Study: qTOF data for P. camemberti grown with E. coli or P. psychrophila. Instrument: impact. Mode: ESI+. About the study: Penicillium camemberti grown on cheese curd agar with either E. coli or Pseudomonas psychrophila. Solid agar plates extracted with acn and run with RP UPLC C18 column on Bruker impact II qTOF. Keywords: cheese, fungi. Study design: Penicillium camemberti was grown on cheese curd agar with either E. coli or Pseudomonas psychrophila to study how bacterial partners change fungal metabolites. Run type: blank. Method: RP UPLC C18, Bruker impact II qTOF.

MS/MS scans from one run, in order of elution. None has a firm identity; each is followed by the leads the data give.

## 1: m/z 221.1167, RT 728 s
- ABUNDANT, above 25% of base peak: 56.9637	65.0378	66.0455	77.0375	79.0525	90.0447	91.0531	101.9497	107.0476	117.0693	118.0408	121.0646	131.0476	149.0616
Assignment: Best ion formula, uncertain: C13H17O3+. Some main peaks are unassigned, so the spectrum may be mixed.

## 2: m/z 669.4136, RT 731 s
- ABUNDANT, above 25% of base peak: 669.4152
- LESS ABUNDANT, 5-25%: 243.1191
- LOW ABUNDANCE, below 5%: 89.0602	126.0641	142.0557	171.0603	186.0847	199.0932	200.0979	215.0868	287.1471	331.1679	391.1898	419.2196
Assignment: Best ion formula, uncertain: C34H62NaO11+. This ion alone may not settle the call.

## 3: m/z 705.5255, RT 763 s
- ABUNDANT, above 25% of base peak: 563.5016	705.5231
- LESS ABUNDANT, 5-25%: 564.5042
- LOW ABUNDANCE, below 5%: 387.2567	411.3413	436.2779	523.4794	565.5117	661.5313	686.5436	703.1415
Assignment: Best ion formula, uncertain: C38H75NO8P+. The selected precursor is its M+1 isotope peak.

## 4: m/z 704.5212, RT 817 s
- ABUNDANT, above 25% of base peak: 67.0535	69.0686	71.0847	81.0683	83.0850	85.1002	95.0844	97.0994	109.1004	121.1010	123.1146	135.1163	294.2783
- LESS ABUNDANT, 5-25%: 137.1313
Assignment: The ion is C38H75NO8P+.

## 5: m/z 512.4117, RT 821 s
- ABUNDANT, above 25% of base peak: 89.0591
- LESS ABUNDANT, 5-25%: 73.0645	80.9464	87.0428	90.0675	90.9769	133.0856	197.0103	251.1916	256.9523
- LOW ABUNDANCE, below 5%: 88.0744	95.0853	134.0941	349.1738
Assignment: Likely formula C26H54O8 ([M+NH4]+, ion C26H58NO8+). A better scan would help confirm this.
Fragment ions: 73.0645 C4H9O+; 89.0591 C4H9O2+; 95.0853 C7H11+; 133.0856 C6H13O3+
Structure candidates for C26H54O8 [M+NH4]+, most likely first: Dodecylheptaglycol, CCCCCCCCCCCCOCCOCCOCCOCCOCCOCCOCCO 40%; none of these 60%

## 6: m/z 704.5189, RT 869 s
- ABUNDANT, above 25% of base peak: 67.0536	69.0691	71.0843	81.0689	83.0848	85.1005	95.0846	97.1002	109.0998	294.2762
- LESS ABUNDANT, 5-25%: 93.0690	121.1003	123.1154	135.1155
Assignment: The ion is C38H75NO8P+.

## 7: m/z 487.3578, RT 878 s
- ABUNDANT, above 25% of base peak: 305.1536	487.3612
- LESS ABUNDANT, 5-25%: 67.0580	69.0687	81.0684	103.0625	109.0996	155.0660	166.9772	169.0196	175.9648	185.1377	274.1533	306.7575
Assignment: Best ion formula, uncertain: C25H52NaO7+. This ion alone may not settle the call. Some main peaks are unassigned, so the spectrum may be mixed.

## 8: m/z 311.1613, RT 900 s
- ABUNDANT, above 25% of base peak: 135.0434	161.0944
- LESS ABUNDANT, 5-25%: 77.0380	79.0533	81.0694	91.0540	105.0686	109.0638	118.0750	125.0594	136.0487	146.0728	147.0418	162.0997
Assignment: The ion is C20H23O3+.
Fragment ions: 77.0380 C6H5+; 79.0533 C6H7+; 81.0694 C6H9+; 91.0540 C7H7+; 125.0594 C7H9O2+; 135.0434 C8H7O2+; 146.0728 C10H10O+•

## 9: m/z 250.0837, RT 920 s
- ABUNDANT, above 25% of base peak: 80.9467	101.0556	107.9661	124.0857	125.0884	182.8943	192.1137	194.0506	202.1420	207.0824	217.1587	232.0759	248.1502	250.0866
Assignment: Best ion formula, uncertain: C16H12NO2+. A better scan would help confirm this.

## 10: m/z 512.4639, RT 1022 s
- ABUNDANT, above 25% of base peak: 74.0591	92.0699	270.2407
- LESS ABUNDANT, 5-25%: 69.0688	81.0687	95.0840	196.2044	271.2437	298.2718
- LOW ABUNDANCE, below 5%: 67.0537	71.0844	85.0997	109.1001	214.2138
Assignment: Best ion formula, uncertain: C31H62NO4+.

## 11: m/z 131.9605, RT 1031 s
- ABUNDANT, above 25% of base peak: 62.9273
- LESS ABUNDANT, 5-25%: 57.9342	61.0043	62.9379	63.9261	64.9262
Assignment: Reads as inorganic or metal-containing ion.

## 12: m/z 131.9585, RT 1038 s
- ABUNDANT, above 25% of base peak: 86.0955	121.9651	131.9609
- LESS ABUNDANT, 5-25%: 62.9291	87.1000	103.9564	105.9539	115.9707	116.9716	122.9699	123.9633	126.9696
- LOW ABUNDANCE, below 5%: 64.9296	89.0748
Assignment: Reads as inorganic or metal-containing ion.

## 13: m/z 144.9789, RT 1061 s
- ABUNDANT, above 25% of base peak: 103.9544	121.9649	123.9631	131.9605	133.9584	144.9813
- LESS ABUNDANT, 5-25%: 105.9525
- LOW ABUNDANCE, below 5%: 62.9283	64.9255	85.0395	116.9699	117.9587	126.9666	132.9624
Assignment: Reads as inorganic or metal-containing ion.

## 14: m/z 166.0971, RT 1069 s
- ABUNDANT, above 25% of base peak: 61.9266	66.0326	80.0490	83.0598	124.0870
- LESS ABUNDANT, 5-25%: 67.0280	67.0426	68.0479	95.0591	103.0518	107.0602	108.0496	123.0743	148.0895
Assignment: Best ion formula, uncertain: C8H12N3O+.

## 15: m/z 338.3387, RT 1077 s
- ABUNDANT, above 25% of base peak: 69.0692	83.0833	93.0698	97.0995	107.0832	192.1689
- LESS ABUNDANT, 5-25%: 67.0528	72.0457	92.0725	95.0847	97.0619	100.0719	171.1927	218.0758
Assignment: Best ion formula, uncertain: C22H44NO+. A better scan would help confirm this. Some main peaks are unassigned, so the spectrum may be mixed.

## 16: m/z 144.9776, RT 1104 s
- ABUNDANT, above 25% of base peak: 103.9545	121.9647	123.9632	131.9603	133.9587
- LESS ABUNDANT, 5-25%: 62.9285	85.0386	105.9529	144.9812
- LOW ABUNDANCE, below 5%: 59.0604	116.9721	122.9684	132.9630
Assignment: Reads as inorganic or metal-containing ion.

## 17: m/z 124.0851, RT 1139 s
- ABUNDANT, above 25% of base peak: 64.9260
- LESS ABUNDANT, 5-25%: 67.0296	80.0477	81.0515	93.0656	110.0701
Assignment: Likely formula C6H9N3 ([M+H]+, ion C6H10N3+). Some main peaks are unassigned, so the spectrum may be mixed.

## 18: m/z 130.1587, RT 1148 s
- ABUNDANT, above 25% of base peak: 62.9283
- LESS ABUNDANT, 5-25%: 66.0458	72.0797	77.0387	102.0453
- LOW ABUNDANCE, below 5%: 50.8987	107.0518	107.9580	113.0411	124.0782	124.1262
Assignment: Best ion formula, uncertain: C8H20N+. Some main peaks are unassigned, so the spectrum may be mixed.

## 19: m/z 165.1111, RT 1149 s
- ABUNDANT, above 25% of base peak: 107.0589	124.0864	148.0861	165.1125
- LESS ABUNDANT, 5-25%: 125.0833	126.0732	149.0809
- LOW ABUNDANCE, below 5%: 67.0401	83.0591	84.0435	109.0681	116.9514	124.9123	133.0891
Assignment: Best ion formula, uncertain: C8H13N4+.
Fragment ions: 124.0864 C6H10N3+ loss of C2H3N; 148.0861 C8H10N3+ loss of NH3; 165.1125 C8H13N4+ (precursor)

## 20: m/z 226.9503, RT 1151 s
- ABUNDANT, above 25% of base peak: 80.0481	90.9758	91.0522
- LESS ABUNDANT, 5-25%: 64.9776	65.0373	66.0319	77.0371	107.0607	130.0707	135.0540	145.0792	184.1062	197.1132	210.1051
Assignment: Reads as salt cluster ion (C3HO4F3Na3+). A better scan would help confirm this.

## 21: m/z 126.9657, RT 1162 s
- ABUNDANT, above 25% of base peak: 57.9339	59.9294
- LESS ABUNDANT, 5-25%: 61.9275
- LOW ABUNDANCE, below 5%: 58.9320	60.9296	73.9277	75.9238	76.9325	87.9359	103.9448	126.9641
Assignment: Reads as inorganic or metal-containing ion.

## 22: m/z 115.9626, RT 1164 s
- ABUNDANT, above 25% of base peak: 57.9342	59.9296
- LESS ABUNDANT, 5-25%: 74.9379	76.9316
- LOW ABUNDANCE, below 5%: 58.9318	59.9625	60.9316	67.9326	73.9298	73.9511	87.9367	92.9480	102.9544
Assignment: Reads as inorganic or metal-containing ion.

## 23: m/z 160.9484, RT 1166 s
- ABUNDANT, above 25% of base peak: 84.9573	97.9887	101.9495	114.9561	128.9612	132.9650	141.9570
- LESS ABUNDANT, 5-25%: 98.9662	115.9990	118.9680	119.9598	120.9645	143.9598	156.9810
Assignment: Reads as inorganic or metal-containing ion.

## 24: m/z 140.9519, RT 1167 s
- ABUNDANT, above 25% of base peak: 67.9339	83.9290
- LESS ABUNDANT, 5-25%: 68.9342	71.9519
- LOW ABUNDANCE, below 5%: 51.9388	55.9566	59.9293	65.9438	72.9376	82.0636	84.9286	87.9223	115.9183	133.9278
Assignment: Reads as inorganic or metal-containing ion.

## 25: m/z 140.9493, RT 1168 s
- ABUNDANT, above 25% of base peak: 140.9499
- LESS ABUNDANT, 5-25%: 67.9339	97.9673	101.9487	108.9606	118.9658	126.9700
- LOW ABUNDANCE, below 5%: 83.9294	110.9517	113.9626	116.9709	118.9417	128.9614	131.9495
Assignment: Reads as inorganic or metal-containing ion.

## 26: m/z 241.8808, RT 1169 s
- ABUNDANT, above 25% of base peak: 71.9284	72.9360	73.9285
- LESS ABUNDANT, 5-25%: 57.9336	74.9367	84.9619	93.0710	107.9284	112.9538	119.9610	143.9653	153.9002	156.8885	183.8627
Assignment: Reads as inorganic or metal-containing ion.

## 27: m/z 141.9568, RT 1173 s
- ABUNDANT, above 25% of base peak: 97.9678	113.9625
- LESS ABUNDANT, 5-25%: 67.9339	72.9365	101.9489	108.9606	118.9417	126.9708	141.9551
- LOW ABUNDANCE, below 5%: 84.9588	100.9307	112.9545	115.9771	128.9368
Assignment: Reads as inorganic or metal-containing ion.

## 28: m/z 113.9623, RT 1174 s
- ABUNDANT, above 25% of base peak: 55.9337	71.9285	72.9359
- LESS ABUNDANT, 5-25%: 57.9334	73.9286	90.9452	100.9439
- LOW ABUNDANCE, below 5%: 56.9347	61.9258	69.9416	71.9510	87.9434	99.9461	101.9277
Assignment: Reads as inorganic or metal-containing ion.

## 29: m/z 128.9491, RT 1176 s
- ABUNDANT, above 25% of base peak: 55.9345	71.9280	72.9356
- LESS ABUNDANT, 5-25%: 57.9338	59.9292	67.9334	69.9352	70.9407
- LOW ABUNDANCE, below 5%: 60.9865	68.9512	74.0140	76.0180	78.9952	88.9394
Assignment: Reads as inorganic or metal-containing ion.
